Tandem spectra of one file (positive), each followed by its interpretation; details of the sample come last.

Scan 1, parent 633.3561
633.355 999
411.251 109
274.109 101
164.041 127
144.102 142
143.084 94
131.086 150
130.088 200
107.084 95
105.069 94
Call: By mass alone: 131.086 C10H11+, 105.069 C8H9+. tR 3.1 min.

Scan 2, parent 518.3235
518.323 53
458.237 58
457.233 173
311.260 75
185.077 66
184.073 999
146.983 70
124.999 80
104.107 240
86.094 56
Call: Ion C26H49NO7P+, likely [M+H]+ of C26H48NO7P; structure open. Estimated probability 0.83. tR 3.2 min.

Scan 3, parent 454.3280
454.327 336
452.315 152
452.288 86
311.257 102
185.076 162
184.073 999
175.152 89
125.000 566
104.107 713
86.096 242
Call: Probably LPC O-14:0, C22H48NO6P, as [M+H]+. Estimated probability 0.74. tR 3.2 min.

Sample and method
Species: Mus musculus
Acquired on: impact
Run details: genotype: ApoE knockout; material: feces
Dataset: ApoE-Knockout Mice Hypoxia Antibiotics
Tags: Fecal, Mouse, Hypoxia
